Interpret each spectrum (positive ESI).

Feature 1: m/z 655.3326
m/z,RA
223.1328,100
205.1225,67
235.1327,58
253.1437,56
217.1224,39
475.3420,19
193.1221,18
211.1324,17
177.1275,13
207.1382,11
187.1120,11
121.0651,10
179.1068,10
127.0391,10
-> Candidate ion formulas, none certain: C33H51O13+ 0.88. The first would be C33H50O13 as [M+H]+. If C33H51O13+: peaks explained: 475.3420 C29H47O5+, 253.1437 C14H21O4+, 235.1327 C14H19O3+, 223.1328 C13H19O3+, 217.1224 C14H17O2+, 211.1324 C12H19O3+, 207.1382 C13H19O2+, 205.1225 C13H17O2+, 193.1221 C12H17O2+, 187.1120 C13H15O+, 179.1068 C11H15O2+, 177.1275 C12H17O+, 121.0651 C8H9O+. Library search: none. Eluted at 5.2 min.

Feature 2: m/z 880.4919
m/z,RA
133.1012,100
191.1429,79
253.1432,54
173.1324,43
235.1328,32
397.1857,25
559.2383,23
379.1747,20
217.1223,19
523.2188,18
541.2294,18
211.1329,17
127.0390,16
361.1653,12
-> Fragments with one fitting formula: 173.1324 C13H17+, 133.1012 C10H13+. Formula: undetermined. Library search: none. Eluted at 5.6 min.

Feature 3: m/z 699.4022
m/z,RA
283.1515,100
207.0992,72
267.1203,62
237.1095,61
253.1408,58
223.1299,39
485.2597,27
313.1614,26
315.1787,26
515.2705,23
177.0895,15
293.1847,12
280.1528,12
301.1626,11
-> Formula: undetermined. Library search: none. Eluted at 6.2 min.

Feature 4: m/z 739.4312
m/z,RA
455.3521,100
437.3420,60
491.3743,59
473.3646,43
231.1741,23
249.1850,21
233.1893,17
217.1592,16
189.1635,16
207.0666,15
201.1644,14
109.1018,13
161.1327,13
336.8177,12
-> Fragments with one fitting formula: 161.1327 C12H17+, 109.1018 C8H13+. Formula: undetermined. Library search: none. Eluted at 6.0 min.

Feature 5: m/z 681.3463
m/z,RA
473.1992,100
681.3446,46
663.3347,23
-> Best ion formula, uncertain: C33H54NaO13+. Estimated probability 0.71. Eluted at 5.6 min.
Assigned peaks: 473.1992: C20H34NaO11+; 663.3347: C33H52NaO12+ (H2O lost); 681.3446: precursor
Ranked candidates for C33H54O13 [M+Na]+: CC(C)(O)CCC(O)C(C)(O)C1CCC2(O)C3=CC(=O)C4(O)CC(OC5OC(CO)C(O)C(O)C5O)C(O)CC4(C)C3CCC12C 15%; something else 85%

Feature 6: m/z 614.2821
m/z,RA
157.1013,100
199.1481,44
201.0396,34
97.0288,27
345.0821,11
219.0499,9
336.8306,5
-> Fragments with one fitting formula: 157.1013 C12H13+, 97.0288 C5H5O2+. Candidate ion formulas, none certain: C29H44NO13+ 0.33. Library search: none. Eluted at 6.2 min.

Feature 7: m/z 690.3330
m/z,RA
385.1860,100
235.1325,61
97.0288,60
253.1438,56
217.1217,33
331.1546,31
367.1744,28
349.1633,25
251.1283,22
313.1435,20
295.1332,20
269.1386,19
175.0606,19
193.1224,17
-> Candidate ion formulas, none certain: C32H52NO15+ 0.78. The first would be C32H48O15 as [M+NH4]+. If C32H52NO15+: peaks explained: 385.1860 C19H29O8+, 367.1744 C19H27O7+, 349.1633 C19H25O6+, 331.1546 C19H23O5+, 313.1435 C19H21O4+, 295.1332 C19H19O3+, 269.1386 C14H21O5+, 253.1438 C14H21O4+, 251.1283 C14H19O4+, 235.1325 C14H19O3+, 217.1217 C14H17O2+, 193.1224 C12H17O2+, 175.0606 C7H11O5+, 97.0288 C5H5O2+. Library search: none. Eluted at 5.3 min.

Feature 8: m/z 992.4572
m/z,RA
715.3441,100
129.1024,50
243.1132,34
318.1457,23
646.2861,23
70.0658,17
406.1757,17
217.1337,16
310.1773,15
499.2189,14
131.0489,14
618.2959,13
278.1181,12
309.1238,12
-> Fragments with one fitting formula: 129.1024 C6H13N2O+, 70.0658 C4H8N+. Commonly read as 70.0658 (proline immonium), though other structures fit. Formula: undetermined. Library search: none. Eluted at 6.2 min.

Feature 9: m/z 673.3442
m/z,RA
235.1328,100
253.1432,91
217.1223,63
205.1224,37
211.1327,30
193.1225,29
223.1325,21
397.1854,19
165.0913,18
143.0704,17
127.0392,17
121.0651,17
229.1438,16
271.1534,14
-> Candidate ion formulas, none certain: C33H53O14+ 0.65. The first would be C33H52O14 as [M+H]+. If C33H53O14+: fragment formulas: 397.1854 C20H29O8+, 271.1534 C14H23O5+, 253.1432 C14H21O4+, 235.1328 C14H19O3+, 229.1438 C12H21O4+, 223.1325 C13H19O3+, 217.1223 C14H17O2+, 211.1327 C12H19O3+, 205.1224 C13H17O2+, 193.1225 C12H17O2+, 165.0913 C10H13O2+, 143.0704 C7H11O3+, 121.0651 C8H9O+. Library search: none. Eluted at 5.2 min.

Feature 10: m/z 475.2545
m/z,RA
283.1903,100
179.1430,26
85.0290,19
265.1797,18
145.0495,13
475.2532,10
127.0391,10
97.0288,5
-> Best ion formula, uncertain: C23H39O10+. Estimated probability 0.51. Eluted at 5.5 min.
Assigned peaks: 85.0290: C4H5O2+; 97.0288: C5H5O2+; 145.0495: C6H9O4+; 179.1430: C12H19O+; 265.1797: C16H25O3+; 283.1903: C16H27O4+; 475.2532: precursor

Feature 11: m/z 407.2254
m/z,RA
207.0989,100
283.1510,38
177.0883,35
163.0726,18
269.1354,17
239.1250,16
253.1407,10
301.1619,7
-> C15H31N6O7+; most likely C15H30N6O7 as [M+H]+. No structure assigned. Estimated probability 0.75. Eluted at 6.6 min.
Assigned peaks: 163.0726: C6H7N6+; 177.0883: C7H9N6+; 207.0989: C8H11N6O+; 239.1250: C8H19N2O6+; 253.1407: C9H21N2O6+; 269.1354: C9H21N2O7+; 283.1510: C10H23N2O7+; 301.1619: C11H21N6O4+
Ranked candidates for C15H30N6O7 [M+H]+: COCOCN(COC)c1nc(N(CO)COC)nc(N(COC)COC)n1 49%; something else 51%

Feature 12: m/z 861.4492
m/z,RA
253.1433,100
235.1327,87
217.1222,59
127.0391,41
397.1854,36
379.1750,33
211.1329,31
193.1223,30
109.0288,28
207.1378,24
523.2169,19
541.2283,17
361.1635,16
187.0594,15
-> Best ion formula, uncertain: C42H69O18+. Estimated probability 0.60. Eluted at 5.5 min.
Assigned peaks: 109.0288: C6H5O2+; 187.0594: C8H11O5+; 193.1223: C12H17O2+; 207.1378: C13H19O2+; 211.1329: C12H19O3+; 217.1222: C14H17O2+; 235.1327: C14H19O3+; 253.1433: C14H21O4+; 361.1635: C20H25O6+; 379.1750: C20H27O7+; 397.1854: C20H29O8+; 523.2169: C26H35O11+; 541.2283: C26H37O12+

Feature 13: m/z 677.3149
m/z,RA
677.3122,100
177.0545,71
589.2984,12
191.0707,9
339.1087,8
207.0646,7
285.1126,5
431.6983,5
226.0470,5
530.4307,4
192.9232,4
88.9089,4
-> Best ion formula, uncertain: C33H50NaO13+. Another ion of the same compound would help confirm this. Estimated probability 0.73. Eluted at 5.7 min.
Assigned peaks: 177.0545: C10H9O3+; 191.0707: C11H11O3+; 207.0646: C11H11O4+; 285.1126: C17H17O4+; 339.1087: C16H19O8+; 677.3122: precursor

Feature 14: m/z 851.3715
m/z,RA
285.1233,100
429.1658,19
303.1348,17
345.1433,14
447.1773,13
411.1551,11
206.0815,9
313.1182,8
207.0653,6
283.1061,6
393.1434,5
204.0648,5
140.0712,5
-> Best ion formula, uncertain: C40H60NaO18+. This scan alone may not settle the call. Eluted at 5.4 min.

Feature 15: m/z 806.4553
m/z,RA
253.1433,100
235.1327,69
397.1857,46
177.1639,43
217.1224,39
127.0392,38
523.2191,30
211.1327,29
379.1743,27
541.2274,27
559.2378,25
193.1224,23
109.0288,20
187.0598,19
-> Fragments with one fitting formula: 109.0288 C6H5O2+. Formula: undetermined. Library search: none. Eluted at 5.4 min.

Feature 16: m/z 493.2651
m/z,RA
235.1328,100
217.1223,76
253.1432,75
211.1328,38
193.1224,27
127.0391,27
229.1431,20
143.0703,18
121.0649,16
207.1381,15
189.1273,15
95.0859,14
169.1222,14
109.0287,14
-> Best ion formula, uncertain: C24H37N4O7+. This spectrum alone may not be enough to confirm it. Estimated probability 0.62. Eluted at 5.0 min.
Assigned peaks: 95.0859: C7H11+; 109.0287: C6H5O2+; 121.0649: C8H9O+; 143.0703: C7H11O3+; 169.1222: C10H17O2+; 189.1273: C13H17O+; 193.1224: C12H17O2+; 207.1381: C13H19O2+; 211.1328: C12H19O3+; 217.1223: C14H17O2+; 229.1431: C12H21O4+; 235.1328: C14H19O3+; 253.1432: C14H21O4+

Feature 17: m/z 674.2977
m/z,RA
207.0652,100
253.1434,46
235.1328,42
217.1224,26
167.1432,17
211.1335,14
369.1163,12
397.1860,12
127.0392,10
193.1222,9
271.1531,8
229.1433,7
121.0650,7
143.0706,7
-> Fragments with one fitting formula: 167.1432 C11H19O+, 143.0706 C7H11O3+, 121.0650 C8H9O+. Candidate ion formulas, none certain: C38H44NO10+ 0.15. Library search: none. Eluted at 5.2 min.

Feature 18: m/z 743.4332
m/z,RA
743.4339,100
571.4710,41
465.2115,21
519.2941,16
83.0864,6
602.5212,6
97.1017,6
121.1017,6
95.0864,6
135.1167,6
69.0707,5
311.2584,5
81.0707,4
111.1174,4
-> Best ion formula, uncertain: C37H68KO12+. Another ion of the same compound would help confirm this. Estimated probability 0.88. Eluted at 8.5 min.
Assigned peaks: 69.0707: C5H9+; 81.0707: C6H9+; 83.0864: C6H11+; 95.0864: C7H11+; 97.1017: C7H13+; 111.1174: C8H15+; 121.1017: C9H13+; 135.1167: C10H15+; 311.2584: C19H35O3+; 465.2115: C19H38KO10+; 519.2941: C24H48KO9+; 743.4339: precursor

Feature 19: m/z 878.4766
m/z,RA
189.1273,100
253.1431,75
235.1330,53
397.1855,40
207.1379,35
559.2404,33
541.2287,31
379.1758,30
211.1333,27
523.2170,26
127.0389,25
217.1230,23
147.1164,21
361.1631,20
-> Fragments with one fitting formula: 147.1164 C11H15+. Formula: undetermined. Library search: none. Eluted at 5.4 min.

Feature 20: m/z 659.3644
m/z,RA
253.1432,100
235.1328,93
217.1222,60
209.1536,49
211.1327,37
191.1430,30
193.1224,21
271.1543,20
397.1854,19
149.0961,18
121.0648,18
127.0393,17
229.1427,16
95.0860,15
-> Best ion formula, uncertain: C33H55O13+. This scan alone may not settle the call. Estimated probability 0.68. Eluted at 5.5 min.
Assigned peaks: 95.0860: C7H11+; 121.0648: C8H9O+; 149.0961: C10H13O+; 191.1430: C13H19O+; 193.1224: C12H17O2+; 209.1536: C13H21O2+; 211.1327: C12H19O3+; 217.1222: C14H17O2+; 229.1427: C12H21O4+; 235.1328: C14H19O3+; 253.1432: C14H21O4+; 271.1543: C14H23O5+; 397.1854: C20H29O8+

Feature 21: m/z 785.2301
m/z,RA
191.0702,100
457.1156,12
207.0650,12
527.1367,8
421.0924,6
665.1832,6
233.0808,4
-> Best ion formula, uncertain: C38H41O18+. Estimated probability 0.81. Eluted at 5.2 min.
Assigned peaks: 191.0702: C11H11O3+; 207.0650: C11H11O4+; 233.0808: C13H13O4+; 421.0924: C23H17O8+; 457.1156: C23H21O10+; 527.1367: C30H23O9+

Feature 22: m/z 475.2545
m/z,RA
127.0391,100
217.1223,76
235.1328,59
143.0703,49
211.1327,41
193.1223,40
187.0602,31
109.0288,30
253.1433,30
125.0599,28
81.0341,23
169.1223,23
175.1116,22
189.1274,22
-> Candidate ion formulas, none certain: C23H39O10+ 0.85. If C23H39O10+: peaks explained: 253.1433 C14H21O4+, 235.1328 C14H19O3+, 217.1223 C14H17O2+, 211.1327 C12H19O3+, 193.1223 C12H17O2+, 189.1274 C13H17O+, 187.0602 C8H11O5+, 175.1116 C12H15O+, 169.1223 C10H17O2+, 143.0703 C7H11O3+, 125.0599 C7H9O2+, 109.0288 C6H5O2+, 81.0341 C5H5O+. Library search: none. Eluted at 5.0 min.

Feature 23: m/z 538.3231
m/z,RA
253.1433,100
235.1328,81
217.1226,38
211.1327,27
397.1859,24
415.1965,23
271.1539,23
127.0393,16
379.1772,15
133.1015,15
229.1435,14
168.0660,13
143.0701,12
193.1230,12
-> C25H48NO11+; most likely C25H44O11 as [M+NH4]+. No structure assigned. This scan alone may not settle the call. Estimated probability 0.87. Eluted at 5.0 min.
Assigned peaks: 133.1015: C10H13+; 143.0701: C7H11O3+; 168.0660: C8H10NO3+; 193.1230: C12H17O2+; 211.1327: C12H19O3+; 217.1226: C14H17O2+; 229.1435: C12H21O4+; 235.1328: C14H19O3+; 253.1433: C14H21O4+; 271.1539: C14H23O5+

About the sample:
Organism or sample type: Dischidia major
Instrument: Orbitrap Fusion
Setting: botanical garden, adult live plants
Material: leaf
Study: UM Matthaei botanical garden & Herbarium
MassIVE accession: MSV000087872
